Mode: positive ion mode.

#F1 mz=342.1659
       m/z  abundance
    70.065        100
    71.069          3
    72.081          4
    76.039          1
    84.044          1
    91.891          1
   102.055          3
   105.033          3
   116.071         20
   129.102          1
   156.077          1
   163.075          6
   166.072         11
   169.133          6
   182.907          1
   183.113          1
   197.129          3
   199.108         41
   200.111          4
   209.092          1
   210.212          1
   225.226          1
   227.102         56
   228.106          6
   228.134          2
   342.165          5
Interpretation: Likely Pro-Glu-Pro, O=C(O)CCC(NC(=O)C1CCCN1)C(=O)N1CCCC1C(=O)O or a close isomer (C15H23N3O6, [M+H]+). Likely class: Polypeptides. Confidence 0.72. It comes off at 26 s.
Possible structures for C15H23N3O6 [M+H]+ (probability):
- Pro-Glu-Pro, O=C(O)CCC(NC(=O)C1CCCN1)C(=O)N1CCCC1C(=O)O 72%
- something else 28%
Annotated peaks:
- 70.065 = C4H8N+
- 116.071 = C5H10NO2+
- 163.075 = C10H11O2+ (C5H13N3O4 lost)
- 169.133 = C9H17N2O+ (C6H7NO5 lost)
- 199.108 = C9H15N2O3+ (C6H9NO3 lost)
- 227.102 = C10H15N2O4+ (C5H9NO2 lost)
- 342.165 = precursor

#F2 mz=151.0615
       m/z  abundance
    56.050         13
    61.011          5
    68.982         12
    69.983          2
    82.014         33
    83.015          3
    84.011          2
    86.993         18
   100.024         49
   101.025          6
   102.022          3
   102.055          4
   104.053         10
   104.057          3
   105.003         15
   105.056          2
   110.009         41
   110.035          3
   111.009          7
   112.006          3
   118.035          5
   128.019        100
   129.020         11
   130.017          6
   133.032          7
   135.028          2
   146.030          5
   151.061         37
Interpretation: Composition C5H12NO2S+; not identified further. What was isolated is the M+1 isotope of that ion. It comes off at 29 s.

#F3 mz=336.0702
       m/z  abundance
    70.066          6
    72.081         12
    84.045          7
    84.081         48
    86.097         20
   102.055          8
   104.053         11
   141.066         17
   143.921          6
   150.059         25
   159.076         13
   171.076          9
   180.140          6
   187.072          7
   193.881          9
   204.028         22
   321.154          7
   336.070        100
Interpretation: Neutral losses: C5H8O4 to 204.028. Low-mass fragments fit 171.076 C7H11N2O3+, 159.076 C6H11N2O3+, 141.066 C6H9N2O2+, 102.055 C4H8NO2+, 86.097 C5H12N+, 84.081 C5H10N+, 84.045 C4H6NO+, 72.081 C4H10N+, 70.066 C4H8N+. Often a marker: 86.097 (leucine or isoleucine immonium), 84.081 (lysine or pipecolate immonium); isomers are possible. Candidate ion formulas, none certain: C9H15N5O7P+ (score 0.36, explains 77%). It comes off at 27 s.

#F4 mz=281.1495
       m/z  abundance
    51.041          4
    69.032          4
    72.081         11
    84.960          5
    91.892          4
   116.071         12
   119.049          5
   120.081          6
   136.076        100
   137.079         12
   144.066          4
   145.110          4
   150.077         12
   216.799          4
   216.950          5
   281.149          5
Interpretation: [M+H]+ of C14H20N2O4; a weak lead is Tyrosyl-Valine, CC(C)C(NC(=O)C(N)Cc1ccc(O)cc1)C(=O)O or something close to it. Likely class: Carboxylic acids and derivatives. Confidence 0.64. It comes off at 38 s.
Possible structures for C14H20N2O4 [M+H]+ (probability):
- Tyrosyl-Valine, CC(C)C(NC(=O)C(N)Cc1ccc(O)cc1)C(=O)O 17%
- something else 83%
Annotated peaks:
- 72.081 = C4H10N+
- 116.071 = C5H10NO2+ (C9H11NO2 lost)
- 119.049 = C8H7O+ (C6H14N2O3 lost)
- 120.081 = C8H10N+ (C6H11NO4 lost)
- 136.076 = C8H10NO+ (C6H11NO3 lost)
- 144.066 = C6H10NO3+ (C8H11NO lost)
- 281.149 = precursor

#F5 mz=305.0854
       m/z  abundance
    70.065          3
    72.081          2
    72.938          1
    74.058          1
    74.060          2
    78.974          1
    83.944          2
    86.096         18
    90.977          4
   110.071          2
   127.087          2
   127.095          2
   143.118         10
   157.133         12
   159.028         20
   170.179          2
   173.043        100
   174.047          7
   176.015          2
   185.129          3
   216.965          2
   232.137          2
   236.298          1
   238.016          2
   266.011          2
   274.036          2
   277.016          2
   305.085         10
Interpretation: C11H14N4NaO5+; most likely C11H14N4O5 as [M+Na]+. No structure assigned. Confidence 0.86. It comes off at 29 s.
Possible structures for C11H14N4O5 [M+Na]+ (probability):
- 1-Methylinosine, Cn1cnc2c(ncn2C2OC(CO)C(O)C2O)c1=O 11%
- 6-O-methylinosine, COc1ncnc2c1ncn2C1OC(CO)C(O)C1O 5%
- something else 84%
Annotated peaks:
- 86.096 = C5H12N+
- 159.028 = C5H4N4NaO+ (C6H10O4 lost)
- 173.043 = C6H6N4NaO+ (C5H8O4 lost)
- 305.085 = precursor

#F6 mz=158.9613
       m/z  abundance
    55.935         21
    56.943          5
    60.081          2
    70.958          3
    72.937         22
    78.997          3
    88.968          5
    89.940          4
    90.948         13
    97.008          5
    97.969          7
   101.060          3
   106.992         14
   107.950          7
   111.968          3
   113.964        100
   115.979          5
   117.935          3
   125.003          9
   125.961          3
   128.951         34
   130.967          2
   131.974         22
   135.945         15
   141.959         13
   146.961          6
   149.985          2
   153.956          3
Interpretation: Reads as inorganic or metal-containing ion. Confidence 0.80. It comes off at 29 s.

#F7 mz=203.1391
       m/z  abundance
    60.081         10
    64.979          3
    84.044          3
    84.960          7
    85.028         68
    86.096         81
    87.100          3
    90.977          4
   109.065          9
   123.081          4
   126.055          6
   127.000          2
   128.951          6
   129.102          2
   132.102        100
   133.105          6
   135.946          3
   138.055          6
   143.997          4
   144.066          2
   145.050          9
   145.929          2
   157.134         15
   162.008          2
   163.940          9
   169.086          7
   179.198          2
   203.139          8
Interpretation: [M+H]+ of C9H18N2O3; a weak lead is Ala-Leu, CC(C)CC(NC(=O)C(C)N)C(=O)O or something close to it. Likely class: Carboxylic acids and derivatives. Confidence 0.63. It comes off at 37 s.
Possible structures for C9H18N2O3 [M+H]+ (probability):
- Ala-Leu, CC(C)CC(NC(=O)C(C)N)C(=O)O 63%
- Ala-Ile, CCC(C)C(NC(=O)C(C)N)C(=O)O 5%
- something else 32%
Annotated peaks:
- 60.081 = C3H10N+ (C6H9NO3 lost)
- 85.028 = C4H5O2+ (C5H14N2O lost)
- 86.096 = C5H12N+ (C4H7NO3 lost)
- 109.065 = C7H9O+ (C2H10N2O2 lost)
- 126.055 = C6H8NO2+ (C3H11NO lost)
- 132.102 = C6H14NO2+ (C3H5NO lost)
- 157.134 = C8H17N2O+ (CH2O2 lost)
- 203.139 = precursor

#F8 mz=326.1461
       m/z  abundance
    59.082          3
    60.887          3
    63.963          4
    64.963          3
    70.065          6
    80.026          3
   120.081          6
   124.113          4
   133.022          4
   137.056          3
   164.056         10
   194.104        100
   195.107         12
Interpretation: Neutral losses: C5H8O4 to 194.104. Low-mass fragments fit 164.056 C6H6N5O+, 120.081 C8H10N+, 70.065 C4H8N+. Candidate ion formulas, none certain: C13H20N5O5+ (score 0.28, explains 55%). It comes off at 30 s.

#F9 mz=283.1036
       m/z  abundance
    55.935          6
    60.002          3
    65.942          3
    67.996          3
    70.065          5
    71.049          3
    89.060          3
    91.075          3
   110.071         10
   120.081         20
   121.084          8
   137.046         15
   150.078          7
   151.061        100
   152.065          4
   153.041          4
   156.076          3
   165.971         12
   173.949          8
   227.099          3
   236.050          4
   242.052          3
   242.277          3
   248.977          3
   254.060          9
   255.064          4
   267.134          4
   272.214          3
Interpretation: C11H15N4O5+; most likely C11H14N4O5 as [M+H]+. No structure assigned. Confidence 0.81. It comes off at 30 s.
Possible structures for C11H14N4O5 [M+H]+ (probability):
- 6-O-methylinosine, COc1ncnc2c1ncn2C1OC(CO)C(O)C1O 7%
- 1-Methylinosine, Cn1cnc2c(ncn2C2OC(CO)C(O)C2O)c1=O 6%
- something else 87%
Annotated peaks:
- 70.065 = C4H8N+
- 110.071 = C5H8N3+ (C6H7NO5 lost)
- 120.081 = C8H10N+ (C3H5N3O5 lost)
- 137.046 = C5H5N4O+ (C6H10O4 lost)
- 151.061 = C6H7N4O+ (C5H8O4 lost)

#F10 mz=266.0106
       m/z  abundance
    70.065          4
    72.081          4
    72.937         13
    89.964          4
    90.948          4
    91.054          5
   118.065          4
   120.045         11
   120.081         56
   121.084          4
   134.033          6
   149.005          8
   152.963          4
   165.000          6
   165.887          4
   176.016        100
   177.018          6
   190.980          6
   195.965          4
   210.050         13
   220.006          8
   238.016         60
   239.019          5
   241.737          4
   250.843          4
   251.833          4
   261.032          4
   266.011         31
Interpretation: Likely iron adduct ion: FeC10H12NO4+. A better scan would help confirm this. Confidence 0.72. It comes off at 32 s.

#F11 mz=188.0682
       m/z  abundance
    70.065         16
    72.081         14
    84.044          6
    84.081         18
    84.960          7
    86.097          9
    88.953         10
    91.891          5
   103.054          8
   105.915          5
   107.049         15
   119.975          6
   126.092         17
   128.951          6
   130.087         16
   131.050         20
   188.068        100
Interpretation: Best ion formula, uncertain: C9H11NNaO2+. Possibly formed in the source. It comes off at 31 s.

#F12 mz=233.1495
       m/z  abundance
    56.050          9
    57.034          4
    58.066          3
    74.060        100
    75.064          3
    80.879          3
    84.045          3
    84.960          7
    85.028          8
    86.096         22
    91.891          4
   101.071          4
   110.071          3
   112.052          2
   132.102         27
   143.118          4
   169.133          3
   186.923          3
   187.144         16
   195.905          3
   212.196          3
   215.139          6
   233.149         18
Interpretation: C10H21N2O4+; most likely C10H20N2O4 as [M+H]+. No structure assigned. Likely class: Carboxylic acids and derivatives. Confidence 0.98. It comes off at 37 s.
Possible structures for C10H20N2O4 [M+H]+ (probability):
- Threonylleucine, CC(C)CC(NC(=O)C(N)C(C)O)C(=O)O 30%
- Thr-Ile, CCC(C)C(NC(=O)C(N)C(C)O)C(=O)O 10%
- something else 60%
Annotated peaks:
- 56.050 = C3H6N+ (C7H15NO4 lost)
- 74.060 = C3H8NO+ (C7H13NO3 lost)
- 85.028 = C4H5O2+ (C6H16N2O2 lost)
- 86.096 = C5H12N+ (C5H9NO4 lost)
- 132.102 = C6H14NO2+ (C4H7NO2 lost)
- 187.144 = C9H19N2O2+ (CH2O2 lost)
- 215.139 = C10H19N2O3+ (H2O lost)
- 233.149 = precursor

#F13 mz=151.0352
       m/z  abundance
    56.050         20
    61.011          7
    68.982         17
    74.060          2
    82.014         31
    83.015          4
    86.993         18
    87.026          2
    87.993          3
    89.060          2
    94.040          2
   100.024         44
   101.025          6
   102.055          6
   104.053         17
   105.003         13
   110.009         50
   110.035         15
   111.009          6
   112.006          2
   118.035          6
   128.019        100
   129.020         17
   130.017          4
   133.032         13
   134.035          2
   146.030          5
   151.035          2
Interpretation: Likely magnesium adduct ion: MgC5H7N2O2+. A better scan would help confirm this. Confidence 0.77. It comes off at 28 s.

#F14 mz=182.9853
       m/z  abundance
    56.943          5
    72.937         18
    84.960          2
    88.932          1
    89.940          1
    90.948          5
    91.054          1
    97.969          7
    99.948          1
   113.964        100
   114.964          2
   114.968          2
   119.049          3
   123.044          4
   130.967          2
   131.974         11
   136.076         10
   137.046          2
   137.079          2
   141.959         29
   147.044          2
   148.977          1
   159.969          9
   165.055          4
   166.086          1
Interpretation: Reads as inorganic or metal-containing ion. Confidence 0.80. It comes off at 29 s.

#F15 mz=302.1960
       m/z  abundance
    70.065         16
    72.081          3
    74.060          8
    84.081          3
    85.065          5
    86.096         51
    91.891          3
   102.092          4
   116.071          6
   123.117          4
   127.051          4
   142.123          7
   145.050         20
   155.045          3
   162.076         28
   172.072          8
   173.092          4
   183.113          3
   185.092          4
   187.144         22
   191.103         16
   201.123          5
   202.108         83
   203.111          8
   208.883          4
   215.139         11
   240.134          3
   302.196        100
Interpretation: Best ion formula, uncertain: C15H28NO5+. Confidence 0.61. It comes off at 34 s.
Possible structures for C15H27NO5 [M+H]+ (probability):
- CC1(C)CC(O)CC(C)(C)N1CCOC(=O)CCC(=O)O 20%
- CC1(C)CC(O)CC(C)(C)N1C(CCCC(=O)O)C(=O)O (in silico) 9%
- CC1(C)CC(O)CC(C)(C)N1CCOC(=O)CCOC=O 4%
- something else 67%
Annotated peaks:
- 70.065 = C4H8N+
- 74.060 = C3H8NO+
- 85.065 = C5H9O+
- 86.096 = C5H12N+
- 102.092 = C5H12NO+
- 116.071 = C5H10NO2+ (C10H18O3 lost)
- 123.117 = C9H15+ (C6H13NO5 lost)
- 142.123 = C8H16NO+ (C7H12O4 lost)
- 145.050 = C6H9O4+ (C9H19NO lost)
- 162.076 = C6H12NO4+ (C9H16O lost)
- 202.108 = C9H16NO4+ (C6H12O lost)
- 302.196 = precursor

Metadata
Organism: Mus sp.
Acquired on: Q Exactive
Sample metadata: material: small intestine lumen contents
Dataset: Mice GI lumen contents
Repository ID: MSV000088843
